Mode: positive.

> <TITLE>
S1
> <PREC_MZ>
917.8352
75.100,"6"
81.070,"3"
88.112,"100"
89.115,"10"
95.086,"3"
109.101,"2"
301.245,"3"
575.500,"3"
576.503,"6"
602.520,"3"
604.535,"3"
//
The ion is C58H110NO6+. Class: Glycerolipids. The selected precursor is its M+1 isotope peak. Estimated probability 0.90. Eluted at 16.4 min. Energy setting: 25.

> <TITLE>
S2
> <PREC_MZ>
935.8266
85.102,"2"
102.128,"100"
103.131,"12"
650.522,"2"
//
Best ion formula, uncertain: C61H108NO5+. The selected precursor is its M+1 isotope peak. Estimated probability 0.80. The spectrum may be mixed. Eluted at 16.9 min. Energy setting: 25.

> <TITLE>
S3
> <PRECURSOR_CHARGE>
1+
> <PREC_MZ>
906.8450
81.070,"63" "C6H9+"
83.086,"27" "C6H11+"
95.086,"67" "C7H11+"
97.101,"26" "C7H13+"
102.128,"100"
109.101,"41" "C8H13+"
121.101,"32" "C9H13+"
123.117,"27" "C9H15+"
135.117,"26" "C10H15+"
201.164,"31" "C15H21+"
203.179,"23" "C15H23+"
215.179,"23" "C16H23+"
287.236,"41"
295.241,"25"
313.248,"89"
314.252,"53"
337.274,"24" "C21H37O3+"
339.289,"22" "C21H39O3+"
575.502,"41"
576.504,"65"
602.522,"25"
605.549,"71" "C39H73O4+"
607.565,"48" "C39H75O4+"
624.506,"22"
626.521,"37"
649.520,"23"
650.521,"51"
888.750,"21"
//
Best ion formula, uncertain: C57H112NO6+. Class: Glycerolipids. Estimated probability 0.79. Eluted at 16.1 min. Energy setting: 25.

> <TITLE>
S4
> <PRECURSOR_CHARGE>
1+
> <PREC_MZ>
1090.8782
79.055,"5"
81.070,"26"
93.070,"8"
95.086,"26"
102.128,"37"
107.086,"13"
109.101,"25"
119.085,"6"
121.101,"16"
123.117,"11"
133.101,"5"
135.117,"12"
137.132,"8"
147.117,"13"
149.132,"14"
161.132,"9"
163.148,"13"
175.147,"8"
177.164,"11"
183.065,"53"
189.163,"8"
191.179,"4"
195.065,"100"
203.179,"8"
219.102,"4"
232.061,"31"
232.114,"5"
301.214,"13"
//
By mass alone: 163.148 C12H19+, 161.132 C12H17+, 149.132 C11H17+, 147.117 C11H15+, 137.132 C10H17+, 135.117 C10H15+, 123.117 C9H15+, 121.101 C9H13+, 119.085 C9H11+, 109.101 C8H13+, 107.086 C8H11+, 102.128 C6H16N+, 95.086 C7H11+, 93.070 C7H9+, 81.070 C6H9+, 79.055 C6H7+. Eluted at 17.0 min. Energy setting: 25.

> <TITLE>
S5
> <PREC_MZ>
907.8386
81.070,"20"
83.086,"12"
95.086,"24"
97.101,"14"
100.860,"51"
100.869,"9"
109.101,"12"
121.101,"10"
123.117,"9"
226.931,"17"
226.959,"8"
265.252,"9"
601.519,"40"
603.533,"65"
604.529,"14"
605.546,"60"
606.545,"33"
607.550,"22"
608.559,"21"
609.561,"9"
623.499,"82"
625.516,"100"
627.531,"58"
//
By mass alone: 123.117 C9H15+, 121.101 C9H13+, 109.101 C8H13+, 97.101 C7H13+, 95.086 C7H11+, 83.086 C6H11+, 81.070 C6H9+. The spectrum may be mixed. Eluted at 16.9 min. Energy setting: 25.

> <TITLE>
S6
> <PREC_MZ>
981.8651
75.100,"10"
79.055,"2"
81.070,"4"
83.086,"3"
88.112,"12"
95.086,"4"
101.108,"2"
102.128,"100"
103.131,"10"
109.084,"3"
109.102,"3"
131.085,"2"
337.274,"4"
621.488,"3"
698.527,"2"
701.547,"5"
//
Best ion formula, uncertain: C63H114NO6+. Class: Glycerolipids. The selected precursor is its M+1 isotope peak. Estimated probability 0.85. Eluted at 16.4 min. Energy setting: 25.

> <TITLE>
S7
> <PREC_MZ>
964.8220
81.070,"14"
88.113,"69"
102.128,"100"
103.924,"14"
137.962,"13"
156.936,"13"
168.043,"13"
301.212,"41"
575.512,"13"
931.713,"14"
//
By mass alone: 102.128 C6H16N+, 88.113 C5H14N+, 81.070 C6H9+. Eluted at 16.2 min. Energy setting: 25.

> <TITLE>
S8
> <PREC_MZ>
210.1330
88.076,"14" "C4H10NO+"
106.086,"77" "C4H12NO2+"
118.086,"17" "C5H12NO2+ (C3H8O3 lost)"
123.011,"2"
192.123,"7" "C8H18NO4+ (H2O lost)"
210.133,"100" "C8H20NO5+ (precursor)"
//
[M+H]+ of C8H19NO5; a weak lead is bis-tris, OCCN(CCO)C(CO)(CO)CO or something close to it. Class: Organonitrogen compounds. Estimated probability 0.66. Eluted at 16.6 min. Energy setting: 25.
Candidates for C8H19NO5 [M+H]+, with the chance of each: bis-tris, OCCN(CCO)C(CO)(CO)CO, p=33% | something else, p=67%

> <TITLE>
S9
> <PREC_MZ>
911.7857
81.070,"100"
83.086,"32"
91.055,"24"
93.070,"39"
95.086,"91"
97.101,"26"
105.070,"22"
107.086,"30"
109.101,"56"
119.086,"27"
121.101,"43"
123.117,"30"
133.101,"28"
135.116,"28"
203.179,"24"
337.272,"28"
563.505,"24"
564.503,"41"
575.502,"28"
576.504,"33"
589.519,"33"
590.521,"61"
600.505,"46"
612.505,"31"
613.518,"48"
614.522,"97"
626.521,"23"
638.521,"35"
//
Best ion formula, uncertain: C58H104NO6+. Eluted at 16.3 min. Energy setting: 25.

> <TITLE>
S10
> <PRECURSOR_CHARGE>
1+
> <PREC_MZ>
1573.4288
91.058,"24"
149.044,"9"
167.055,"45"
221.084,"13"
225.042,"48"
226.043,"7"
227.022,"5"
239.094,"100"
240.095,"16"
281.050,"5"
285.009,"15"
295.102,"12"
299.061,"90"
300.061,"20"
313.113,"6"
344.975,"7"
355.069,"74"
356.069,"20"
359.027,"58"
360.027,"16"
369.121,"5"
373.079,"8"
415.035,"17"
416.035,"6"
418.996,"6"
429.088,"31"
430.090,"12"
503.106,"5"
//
Likely siloxane background ion. Estimated probability 0.95. Eluted at 16.7 min. Energy setting: 25.

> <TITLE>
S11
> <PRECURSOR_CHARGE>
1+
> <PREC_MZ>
839.7096
81.070,"1" "C6H9+"
83.085,"1" "C6H11+"
85.102,"1" "C6H13+"
95.086,"2" "C7H11+"
109.101,"1" "C8H13+"
123.117,"1" "C9H15+"
184.073,"1" "C9H12O4+•"
209.916,"1"
225.220,"1"
263.235,"1" "C16H32NaO+"
301.212,"1"
303.229,"1" "C18H32NaO2+"
537.486,"3" "C32H66NaO4+"
540.500,"1"
541.503,"1"
559.468,"4"
561.486,"3" "C34H66NaO4+"
569.453,"1" "C35H62NaO4+"
575.503,"3"
583.469,"5" "C36H64NaO4+"
597.485,"5" "C37H66NaO4+"
654.548,"1"
839.708,"100" "C52H96NaO6+ (precursor)"
//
Best ion formula, uncertain: C52H96NaO6+. The call may need more than this one scan. Estimated probability 0.50. Eluted at 16.4 min. Energy setting: 25.

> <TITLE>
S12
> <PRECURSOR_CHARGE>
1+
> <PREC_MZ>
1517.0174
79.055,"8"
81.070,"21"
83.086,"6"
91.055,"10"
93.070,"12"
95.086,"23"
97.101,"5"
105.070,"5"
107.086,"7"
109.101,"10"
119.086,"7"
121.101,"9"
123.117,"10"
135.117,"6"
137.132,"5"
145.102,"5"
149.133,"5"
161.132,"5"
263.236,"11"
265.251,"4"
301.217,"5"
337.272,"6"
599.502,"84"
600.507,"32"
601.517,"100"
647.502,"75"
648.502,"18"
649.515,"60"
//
Best ion formula, uncertain: C85H148NO17P2+. Much of the strong signal is not assigned to this ion. Eluted at 15.9 min. Energy setting: 25.

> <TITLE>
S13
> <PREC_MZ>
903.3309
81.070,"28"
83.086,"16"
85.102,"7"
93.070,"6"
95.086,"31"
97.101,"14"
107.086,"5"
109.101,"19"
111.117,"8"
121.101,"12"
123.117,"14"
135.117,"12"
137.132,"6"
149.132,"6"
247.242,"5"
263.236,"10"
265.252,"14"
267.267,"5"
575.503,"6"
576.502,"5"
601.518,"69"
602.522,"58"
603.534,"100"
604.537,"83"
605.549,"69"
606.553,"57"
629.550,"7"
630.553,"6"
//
By mass alone: 149.132 C11H17+, 137.132 C10H17+, 135.117 C10H15+, 123.117 C9H15+, 121.101 C9H13+, 111.117 C8H15+, 109.101 C8H13+, 107.086 C8H11+, 97.101 C7H13+, 95.086 C7H11+, 93.070 C7H9+, 85.102 C6H13+, 83.086 C6H11+, 81.070 C6H9+. The spectrum may be mixed. Eluted at 16.9 min. Energy setting: 25.

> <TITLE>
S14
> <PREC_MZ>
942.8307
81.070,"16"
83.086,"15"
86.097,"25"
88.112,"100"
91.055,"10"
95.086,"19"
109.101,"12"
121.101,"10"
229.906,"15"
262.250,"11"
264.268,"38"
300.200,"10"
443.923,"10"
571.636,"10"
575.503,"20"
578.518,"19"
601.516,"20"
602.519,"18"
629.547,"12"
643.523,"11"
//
By mass alone: 109.101 C8H13+, 95.086 C7H11+, 91.055 C7H7+, 88.112 C5H14N+, 86.097 C5H12N+, 83.086 C6H11+, 81.070 C6H9+. Possible markers: 86.097 (leucine or isoleucine immonium). Eluted at 16.6 min. Energy setting: 25.

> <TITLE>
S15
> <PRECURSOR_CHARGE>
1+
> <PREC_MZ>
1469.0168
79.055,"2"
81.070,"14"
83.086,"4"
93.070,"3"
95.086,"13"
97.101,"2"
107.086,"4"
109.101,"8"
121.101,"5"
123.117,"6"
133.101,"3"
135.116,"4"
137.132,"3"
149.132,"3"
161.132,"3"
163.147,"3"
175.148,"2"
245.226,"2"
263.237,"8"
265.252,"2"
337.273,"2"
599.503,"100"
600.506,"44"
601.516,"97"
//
The ion is C81H148NO17P2+. Much of the strong signal is not assigned to this ion. Eluted at 16.8 min. Energy setting: 25.

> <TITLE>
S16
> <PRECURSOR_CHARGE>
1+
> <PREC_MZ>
832.7733
81.070,"8" "C6H9+"
83.086,"4"
85.102,"3"
95.086,"8" "C7H11+"
97.101,"3"
109.101,"5" "C8H13+"
123.117,"4"
137.132,"2"
184.073,"4"
239.237,"4" "C16H31O+"
240.268,"7"
263.237,"3"
547.471,"4"
549.488,"2"
551.502,"8" "C35H67O4+"
575.502,"100" "C37H67O4+"
//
Likely formula C53H98O5 ([M+NH4]+, ion C53H102NO5+). Class: Glycerolipids. Estimated probability 0.83. Eluted at 17.0 min. Energy setting: 25.

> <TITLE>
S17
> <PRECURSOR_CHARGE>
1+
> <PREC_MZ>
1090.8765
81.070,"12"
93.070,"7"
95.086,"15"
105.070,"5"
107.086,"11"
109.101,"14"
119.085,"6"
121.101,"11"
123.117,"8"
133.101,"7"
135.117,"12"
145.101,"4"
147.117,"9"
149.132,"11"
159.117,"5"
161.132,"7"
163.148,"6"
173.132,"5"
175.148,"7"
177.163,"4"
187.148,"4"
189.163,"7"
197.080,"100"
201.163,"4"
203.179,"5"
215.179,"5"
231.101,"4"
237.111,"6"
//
By mass alone: 163.148 C12H19+, 161.132 C12H17+, 159.117 C12H15+, 149.132 C11H17+, 147.117 C11H15+, 135.117 C10H15+, 133.101 C10H13+, 123.117 C9H15+, 121.101 C9H13+, 119.085 C9H11+, 109.101 C8H13+, 107.086 C8H11+, 95.086 C7H11+, 93.070 C7H9+, 81.070 C6H9+. Eluted at 16.3 min. Energy setting: 25.

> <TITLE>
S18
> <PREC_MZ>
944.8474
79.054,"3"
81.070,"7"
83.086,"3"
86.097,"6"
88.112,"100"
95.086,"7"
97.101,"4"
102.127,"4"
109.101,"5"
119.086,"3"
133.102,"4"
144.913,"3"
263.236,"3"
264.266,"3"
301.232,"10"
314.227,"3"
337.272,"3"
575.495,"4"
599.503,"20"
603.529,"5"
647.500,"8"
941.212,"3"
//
By mass alone: 109.101 C8H13+, 95.086 C7H11+, 88.112 C5H14N+, 86.097 C5H12N+, 81.070 C6H9+. Eluted at 16.9 min. Energy setting: 25.

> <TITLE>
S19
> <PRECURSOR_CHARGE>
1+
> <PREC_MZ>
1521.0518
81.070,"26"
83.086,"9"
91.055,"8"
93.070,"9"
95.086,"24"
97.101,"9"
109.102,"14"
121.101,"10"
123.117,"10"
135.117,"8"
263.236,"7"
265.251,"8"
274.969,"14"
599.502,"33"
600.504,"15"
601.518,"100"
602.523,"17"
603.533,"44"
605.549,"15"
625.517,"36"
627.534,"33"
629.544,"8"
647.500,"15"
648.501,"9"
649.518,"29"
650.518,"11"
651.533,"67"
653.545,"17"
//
Best ion formula, uncertain: C85H152NO17P2+. Much of the strong signal is not assigned to this ion. Eluted at 16.1 min. Energy setting: 25.

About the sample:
Sample origin: Mus musculus
MS platform: Thermo Q Exactive Plus Orbitrap
Time: 3 h NAC
Genotype: wild type
Material: liver
Method: positive mode, reversed phase C18
Treatment: 24 h fasting then N-acetylcysteine
Run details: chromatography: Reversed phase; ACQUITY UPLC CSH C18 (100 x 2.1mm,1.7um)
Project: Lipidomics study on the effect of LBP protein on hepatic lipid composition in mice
